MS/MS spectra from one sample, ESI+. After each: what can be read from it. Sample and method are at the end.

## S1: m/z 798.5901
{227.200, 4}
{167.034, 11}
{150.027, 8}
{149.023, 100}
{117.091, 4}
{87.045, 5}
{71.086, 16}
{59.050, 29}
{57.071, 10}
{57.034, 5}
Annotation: [2M+NH4]+ of C24H38O4; a weak lead is Dioctyl Phthalate, CCCCCCCCOC(=O)c1ccccc1C(=O)OCCCCCCCC or something close to it. Another ion of the same compound would help confirm this. Confidence 0.62. tR 47.0 min.

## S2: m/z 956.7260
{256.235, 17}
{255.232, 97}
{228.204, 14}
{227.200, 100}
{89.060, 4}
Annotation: Main product ions: 255.232 C16H31O2+, 227.200 C14H27O2+. Ion C50H102NO15+, likely [M+NH4]+ of C50H98O15; structure open. Confidence 0.89. tR 47.0 min.
Ranked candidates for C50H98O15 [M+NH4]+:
- 0.22 CCCCCCCCCCCCCC(=O)OCCOCCOCCOCCOCCOCCOCCOCCOCCOCCOCCOCCOC(=O)CCCCCCCCCCC (in silico)
- 0.78 none of these

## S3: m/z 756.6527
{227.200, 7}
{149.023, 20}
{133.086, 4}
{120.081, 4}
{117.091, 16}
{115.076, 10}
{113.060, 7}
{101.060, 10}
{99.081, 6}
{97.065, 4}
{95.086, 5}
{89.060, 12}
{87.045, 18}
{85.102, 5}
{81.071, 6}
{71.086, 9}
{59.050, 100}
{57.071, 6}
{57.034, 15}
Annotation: Low-mass fragments fit 89.060 C4H9O2+, 87.045 C4H7O2+, 81.071 C6H9+, 71.086 C5H11+, 59.050 C3H7O+, 57.071 C4H9+, 57.034 C3H5O+. Candidate ion formulas, none certain: C48H86NO5+ 0.26. tR 47.0 min.

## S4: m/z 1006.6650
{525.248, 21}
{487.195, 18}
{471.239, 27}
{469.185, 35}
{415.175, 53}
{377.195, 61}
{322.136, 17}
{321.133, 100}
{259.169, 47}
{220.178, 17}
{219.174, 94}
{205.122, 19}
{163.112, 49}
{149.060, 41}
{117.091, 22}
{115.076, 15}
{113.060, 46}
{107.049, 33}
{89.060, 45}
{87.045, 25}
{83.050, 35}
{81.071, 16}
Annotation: Low-mass fragments fit 89.060 C4H9O2+, 87.045 C4H7O2+, 81.071 C6H9+. Often a marker: 89.060 (polyethylene glycol unit); isomers are possible. tR 47.0 min.

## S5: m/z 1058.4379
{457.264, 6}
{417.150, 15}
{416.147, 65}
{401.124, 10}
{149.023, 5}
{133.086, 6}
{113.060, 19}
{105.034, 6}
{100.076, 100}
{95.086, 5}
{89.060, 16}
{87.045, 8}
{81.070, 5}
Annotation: Low-mass fragments fit 89.060 C4H9O2+, 87.045 C4H7O2+. Often a marker: 89.060 (polyethylene glycol unit); isomers are possible. tR 47.0 min.

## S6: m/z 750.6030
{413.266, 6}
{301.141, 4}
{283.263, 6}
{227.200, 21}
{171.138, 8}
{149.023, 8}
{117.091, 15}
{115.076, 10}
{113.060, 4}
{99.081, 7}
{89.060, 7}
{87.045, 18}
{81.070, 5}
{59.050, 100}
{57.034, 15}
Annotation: Low-mass fragments fit 89.060 C4H9O2+, 87.045 C4H7O2+, 59.050 C3H7O+, 57.034 C3H5O+. Candidate ion formulas, none certain: C48H80NO5+ 0.42; C41H85NO8P+ 0.27. tR 47.0 min.

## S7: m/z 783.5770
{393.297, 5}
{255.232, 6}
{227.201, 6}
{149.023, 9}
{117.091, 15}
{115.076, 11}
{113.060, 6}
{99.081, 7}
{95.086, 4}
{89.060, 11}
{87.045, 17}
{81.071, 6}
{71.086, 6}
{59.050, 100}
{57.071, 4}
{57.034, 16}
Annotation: Low-mass fragments fit 89.060 C4H9O2+, 87.045 C4H7O2+, 81.071 C6H9+, 71.086 C5H11+, 59.050 C3H7O+, 57.034 C3H5O+. tR 47.0 min.

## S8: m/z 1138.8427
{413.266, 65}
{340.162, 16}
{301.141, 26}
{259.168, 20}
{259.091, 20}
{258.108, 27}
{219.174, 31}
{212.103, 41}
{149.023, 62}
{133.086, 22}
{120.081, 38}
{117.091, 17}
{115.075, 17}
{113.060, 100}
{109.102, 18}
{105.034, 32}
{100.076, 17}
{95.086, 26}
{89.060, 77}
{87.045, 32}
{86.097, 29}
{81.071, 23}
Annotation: Low-mass fragments fit 89.060 C4H9O2+, 87.045 C4H7O2+, 86.097 C5H12N+, 81.071 C6H9+. Often a marker: 89.060 (polyethylene glycol unit), 86.097 (leucine or isoleucine immonium); isomers are possible. tR 47.0 min.

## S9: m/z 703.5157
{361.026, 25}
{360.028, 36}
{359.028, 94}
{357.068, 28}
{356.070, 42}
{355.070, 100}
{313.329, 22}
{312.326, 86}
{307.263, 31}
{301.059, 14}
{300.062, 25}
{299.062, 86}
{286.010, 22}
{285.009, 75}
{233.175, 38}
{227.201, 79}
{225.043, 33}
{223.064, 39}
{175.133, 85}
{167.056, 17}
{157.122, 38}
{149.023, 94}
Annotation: Reads as siloxane background ion. Confidence 0.95. tR 47.0 min.

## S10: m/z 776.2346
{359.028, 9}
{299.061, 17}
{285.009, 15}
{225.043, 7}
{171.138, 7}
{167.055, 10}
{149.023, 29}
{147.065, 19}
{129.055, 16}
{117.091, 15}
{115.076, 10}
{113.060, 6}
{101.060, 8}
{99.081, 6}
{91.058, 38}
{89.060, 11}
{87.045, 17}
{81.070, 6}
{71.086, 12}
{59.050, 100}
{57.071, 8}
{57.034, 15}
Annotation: Low-mass fragments fit 89.060 C4H9O2+, 87.045 C4H7O2+, 81.070 C6H9+, 71.086 C5H11+, 59.050 C3H7O+, 57.071 C4H9+, 57.034 C3H5O+. tR 47.1 min.

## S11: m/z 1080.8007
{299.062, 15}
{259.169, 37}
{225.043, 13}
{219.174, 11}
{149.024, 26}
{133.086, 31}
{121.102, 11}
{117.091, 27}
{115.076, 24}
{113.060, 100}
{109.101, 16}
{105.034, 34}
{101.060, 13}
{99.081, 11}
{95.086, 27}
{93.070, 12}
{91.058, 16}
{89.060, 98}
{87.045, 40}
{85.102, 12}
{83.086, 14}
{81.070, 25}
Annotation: Low-mass fragments fit 89.060 C4H9O2+, 87.045 C4H7O2+, 85.102 C6H13+, 83.086 C6H11+. Often a marker: 89.060 (polyethylene glycol unit); isomers are possible. tR 47.1 min.

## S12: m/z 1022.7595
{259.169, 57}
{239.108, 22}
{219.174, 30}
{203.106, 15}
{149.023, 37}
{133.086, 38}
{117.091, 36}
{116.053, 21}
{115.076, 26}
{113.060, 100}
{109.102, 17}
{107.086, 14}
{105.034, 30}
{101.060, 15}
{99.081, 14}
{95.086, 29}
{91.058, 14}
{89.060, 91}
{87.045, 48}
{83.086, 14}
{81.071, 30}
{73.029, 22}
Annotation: Low-mass fragments fit 89.060 C4H9O2+, 87.045 C4H7O2+, 83.086 C6H11+, 81.071 C6H9+, 73.029 C3H5O2+. Often a marker: 89.060 (polyethylene glycol unit); isomers are possible. tR 47.1 min.

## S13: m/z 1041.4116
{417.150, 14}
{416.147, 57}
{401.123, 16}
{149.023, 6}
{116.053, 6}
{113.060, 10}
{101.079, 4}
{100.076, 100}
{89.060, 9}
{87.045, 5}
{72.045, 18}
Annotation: Low-mass fragments fit 89.060 C4H9O2+, 87.045 C4H7O2+, 72.045 C3H6NO+. tR 47.1 min.

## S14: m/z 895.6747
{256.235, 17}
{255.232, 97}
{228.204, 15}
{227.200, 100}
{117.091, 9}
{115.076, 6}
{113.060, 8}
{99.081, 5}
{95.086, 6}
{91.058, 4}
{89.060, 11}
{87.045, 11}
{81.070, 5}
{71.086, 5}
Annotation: Low-mass fragments fit 89.060 C4H9O2+, 87.045 C4H7O2+, 81.070 C6H9+. tR 47.1 min.

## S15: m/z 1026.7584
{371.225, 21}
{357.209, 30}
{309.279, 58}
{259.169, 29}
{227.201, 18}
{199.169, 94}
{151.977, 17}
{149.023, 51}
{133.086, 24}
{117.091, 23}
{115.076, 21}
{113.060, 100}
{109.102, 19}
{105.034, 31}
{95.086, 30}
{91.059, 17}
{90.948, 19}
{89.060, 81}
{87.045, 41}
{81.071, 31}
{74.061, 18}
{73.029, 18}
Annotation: Low-mass fragments fit 89.060 C4H9O2+, 87.045 C4H7O2+, 81.071 C6H9+, 74.061 C3H8NO+, 73.029 C3H5O2+. Often a marker: 89.060 (polyethylene glycol unit); isomers are possible. tR 47.2 min.

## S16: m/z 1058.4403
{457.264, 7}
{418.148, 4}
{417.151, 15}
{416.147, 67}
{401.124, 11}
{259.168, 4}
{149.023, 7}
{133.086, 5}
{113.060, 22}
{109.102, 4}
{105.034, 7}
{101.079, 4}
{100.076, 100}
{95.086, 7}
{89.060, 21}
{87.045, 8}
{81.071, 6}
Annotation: Low-mass fragments fit 89.060 C4H9O2+, 87.045 C4H7O2+, 81.071 C6H9+. Often a marker: 89.060 (polyethylene glycol unit); isomers are possible. tR 47.2 min.

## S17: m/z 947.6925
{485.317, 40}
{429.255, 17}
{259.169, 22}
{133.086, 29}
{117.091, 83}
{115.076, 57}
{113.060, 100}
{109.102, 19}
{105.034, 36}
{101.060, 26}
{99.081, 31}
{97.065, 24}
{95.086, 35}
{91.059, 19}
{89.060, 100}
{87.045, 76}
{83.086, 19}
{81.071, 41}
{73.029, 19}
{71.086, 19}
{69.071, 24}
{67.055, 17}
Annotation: Low-mass fragments fit 89.060 C4H9O2+, 87.045 C4H7O2+, 83.086 C6H11+, 81.071 C6H9+, 73.029 C3H5O2+, 71.086 C5H11+, 69.071 C5H9+, 67.055 C5H7+. Often a marker: 89.060 (polyethylene glycol unit); isomers are possible. tR 47.2 min.

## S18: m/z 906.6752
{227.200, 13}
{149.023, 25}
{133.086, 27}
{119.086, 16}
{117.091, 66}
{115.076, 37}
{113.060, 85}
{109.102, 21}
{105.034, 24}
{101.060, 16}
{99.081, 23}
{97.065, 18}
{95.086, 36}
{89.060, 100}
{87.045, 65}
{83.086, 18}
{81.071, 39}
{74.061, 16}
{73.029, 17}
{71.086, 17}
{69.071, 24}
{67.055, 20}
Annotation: Low-mass fragments fit 89.060 C4H9O2+, 87.045 C4H7O2+, 83.086 C6H11+, 81.071 C6H9+, 73.029 C3H5O2+, 71.086 C5H11+, 69.071 C5H9+, 67.055 C5H7+. Often a marker: 89.060 (polyethylene glycol unit); isomers are possible. tR 47.2 min.

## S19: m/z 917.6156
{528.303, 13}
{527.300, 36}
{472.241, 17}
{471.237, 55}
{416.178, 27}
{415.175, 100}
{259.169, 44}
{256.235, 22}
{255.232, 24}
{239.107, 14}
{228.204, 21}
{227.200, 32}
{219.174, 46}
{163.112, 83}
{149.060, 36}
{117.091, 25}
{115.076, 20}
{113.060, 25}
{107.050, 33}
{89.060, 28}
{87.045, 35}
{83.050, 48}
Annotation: Assigned ions: 163.112 C11H15O+, 83.050 C5H7O+. Likely CC(C)(C)c1cc(CCC(=O)OCC(CO)(COC(=O)CCc2cc(C(C)(C)C)c(O)c(C(C)(C)C)c2)COC(=O)CCc2cc(C(C)(C)C)c(O)c(C(C)(C)C)c2)cc(C(C)(C)C)c1O (C56H84O10, [M+H]+). Confidence 0.73. tR 47.2 min.
Ranked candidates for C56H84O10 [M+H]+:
- 0.73 CC(C)(C)c1cc(CCC(=O)OCC(CO)(COC(=O)CCc2cc(C(C)(C)C)c(O)c(C(C)(C)C)c2)COC(=O)CCc2cc(C(C)(C)C)c(O)c(C(C)(C)C)c2)cc(C(C)(C)C)c1O
- 0.27 none of these

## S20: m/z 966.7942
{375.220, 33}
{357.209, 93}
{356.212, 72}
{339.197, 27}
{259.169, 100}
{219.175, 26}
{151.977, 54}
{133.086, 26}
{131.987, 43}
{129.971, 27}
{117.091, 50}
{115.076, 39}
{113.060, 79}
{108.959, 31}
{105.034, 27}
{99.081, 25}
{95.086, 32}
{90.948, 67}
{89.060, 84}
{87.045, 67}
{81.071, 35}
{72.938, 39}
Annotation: Low-mass fragments fit 89.060 C4H9O2+, 87.045 C4H7O2+, 81.071 C6H9+. Often a marker: 89.060 (polyethylene glycol unit); isomers are possible. tR 47.2 min.

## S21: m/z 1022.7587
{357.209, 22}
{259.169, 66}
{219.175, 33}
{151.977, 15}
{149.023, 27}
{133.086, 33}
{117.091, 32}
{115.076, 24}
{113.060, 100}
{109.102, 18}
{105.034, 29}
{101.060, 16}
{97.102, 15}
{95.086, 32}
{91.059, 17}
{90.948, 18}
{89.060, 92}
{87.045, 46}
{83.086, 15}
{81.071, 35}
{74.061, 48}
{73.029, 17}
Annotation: Tentative composition C51H108NO18+. The call may need more than this one scan. Confidence 0.53. tR 47.3 min.

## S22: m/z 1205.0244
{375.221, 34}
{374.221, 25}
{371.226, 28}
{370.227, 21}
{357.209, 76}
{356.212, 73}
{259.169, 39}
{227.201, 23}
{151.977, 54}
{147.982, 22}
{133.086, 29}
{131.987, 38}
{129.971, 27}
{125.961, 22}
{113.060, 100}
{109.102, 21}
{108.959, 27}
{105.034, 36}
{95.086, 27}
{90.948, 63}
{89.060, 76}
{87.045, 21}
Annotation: Low-mass fragments fit 89.060 C4H9O2+, 87.045 C4H7O2+. Often a marker: 89.060 (polyethylene glycol unit); isomers are possible. tR 47.3 min.

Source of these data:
Organism or sample type: Theonella swinhoei
Mass spectrometer: Q Exactive
Run details: strain: yellow chemotype
Title: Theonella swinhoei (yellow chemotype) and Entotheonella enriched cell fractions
